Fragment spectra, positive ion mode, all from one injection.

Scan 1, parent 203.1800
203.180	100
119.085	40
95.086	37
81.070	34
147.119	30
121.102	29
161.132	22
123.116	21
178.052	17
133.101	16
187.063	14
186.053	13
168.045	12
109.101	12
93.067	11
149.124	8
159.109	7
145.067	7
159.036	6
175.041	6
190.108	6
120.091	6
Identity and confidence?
The ion is C15H23+. It comes off at 9.0 min.

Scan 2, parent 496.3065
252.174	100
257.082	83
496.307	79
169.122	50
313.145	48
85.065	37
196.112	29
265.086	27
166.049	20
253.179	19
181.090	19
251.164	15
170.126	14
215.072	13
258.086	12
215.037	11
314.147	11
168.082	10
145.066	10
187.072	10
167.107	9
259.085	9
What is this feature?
By mass alone: 168.082 C12H10N+, 167.107 C10H15O2+, 85.065 C5H9O+. It comes off at 8.9 min.

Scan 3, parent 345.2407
243.174	100 = C17H23O+
345.241	83 = C20H34NaO3+ (precursor)
125.058	47 = C5H10NaO2+
163.149	27 = C12H19+
107.086	26 = C8H11+
147.115	26
81.031	23 = C3H6NaO+
81.069	23 = C6H9+
105.069	16 = C8H9+
343.224	15
161.132	14 = C12H17+
221.194	12
203.179	12 = C15H23+
143.068	11 = C5H12NaO3+
244.174	10
109.107	9
119.086	9 = C9H11+
261.184	7 = C17H25O2+
229.087	7
93.071	6
197.084	6
312.104	6
What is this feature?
C20H34NaO3+; most likely C20H34O3 as [M+Na]+. No structure assigned. Estimated probability 0.80. It comes off at 9.0 min.
Candidates for C20H34O3 [M+Na]+, with the chance of each: CC(C)CC(=O)OC1CC2(C)OC(C)(C)C1CC1C(C)CCC12, p=11%; CC1=CCC2(C)CCC(O)(C(C)C)C2C(OC(=O)CC(C)C)C1, p=5%; CCC(C)C(=O)OC(C)(C)C12CC3CC(C1)C(C(C)(C)O)(C3)C2, p=4%; other, p=80%

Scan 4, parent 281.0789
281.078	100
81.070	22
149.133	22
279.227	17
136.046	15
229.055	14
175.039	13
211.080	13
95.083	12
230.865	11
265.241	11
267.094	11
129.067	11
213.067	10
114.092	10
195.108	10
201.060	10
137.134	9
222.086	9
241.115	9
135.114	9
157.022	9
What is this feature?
Best ion formula, uncertain: C15H14NaO4+. It comes off at 8.9 min.

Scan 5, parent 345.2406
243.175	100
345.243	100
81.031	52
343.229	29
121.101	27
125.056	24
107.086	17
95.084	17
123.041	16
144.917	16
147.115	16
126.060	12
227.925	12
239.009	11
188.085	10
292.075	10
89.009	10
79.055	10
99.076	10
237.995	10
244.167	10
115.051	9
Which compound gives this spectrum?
By mass alone: 121.101 C9H13+, 107.086 C8H11+. It comes off at 9.0 min.

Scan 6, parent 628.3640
396.253	100 = C25H34NO3+
166.050	85 = C8H8NO3+
628.361	31 = C39H50NO6+ (precursor)
397.259	29
121.028	25 = C7H5O2+
173.098	21
150.056	14
215.107	11 = C14H15O2+
328.196	9
167.053	8
234.115	7
155.087	7
183.081	6 = C13H11O+
145.101	6 = C11H13+
610.349	6 = C39H48NO5+
625.347	6
243.107	6
161.135	5
229.086	5 = C14H13O3+
625.319	5
197.097	5 = C14H13O+
223.112	5 = C16H15O+
What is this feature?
Best ion formula, uncertain: C39H50NO6+. Estimated probability 0.65. It comes off at 8.9 min.

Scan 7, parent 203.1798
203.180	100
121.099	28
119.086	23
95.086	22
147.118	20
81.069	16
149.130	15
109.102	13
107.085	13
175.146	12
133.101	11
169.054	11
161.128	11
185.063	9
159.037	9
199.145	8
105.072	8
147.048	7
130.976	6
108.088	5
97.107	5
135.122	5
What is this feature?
The ion is C15H23+. It comes off at 8.9 min.

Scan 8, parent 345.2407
243.173	100 = C17H23O+
345.239	94 = C20H34NaO3+ (precursor)
81.031	50 = C3H6NaO+
203.179	33 = C15H23+
107.084	27
125.058	25 = C5H10NaO2+
109.102	25 = C8H13+
343.227	21
163.149	19
244.178	15
81.067	13
121.102	12 = C9H13+
195.067	11
221.186	11
95.086	9 = C7H11+
123.115	9
242.116	9
261.181	8
161.129	7
135.121	6
85.065	6 = C5H9O+
204.181	6
Annotation?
C20H34NaO3+; most likely C20H34O3 as [M+Na]+. No structure assigned. Estimated probability 0.79. It comes off at 9.0 min.
Candidates for C20H34O3 [M+Na]+, with the chance of each: CC(C)CC(=O)OC1CC2(C)OC(C)(C)C1CC1C(C)CCC12, p=11%; CC1=CCC2(C)CCC(O)(C(C)C)C2C(OC(=O)CC(C)C)C1, p=5%; CCC(C)C(=O)OC(C)(C)C12CC3CC(C1)C(C(C)(C)O)(C3)C2, p=4%; other, p=80%

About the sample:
Source: Citrus sinensis
Mass spectrometer: maXis 4G
Study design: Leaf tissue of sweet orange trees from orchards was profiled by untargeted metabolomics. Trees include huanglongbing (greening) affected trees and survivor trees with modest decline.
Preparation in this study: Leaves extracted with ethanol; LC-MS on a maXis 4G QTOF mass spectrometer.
Method: maXis 4G LC-MS
Extract: ethanol
Material: leaf
Dataset: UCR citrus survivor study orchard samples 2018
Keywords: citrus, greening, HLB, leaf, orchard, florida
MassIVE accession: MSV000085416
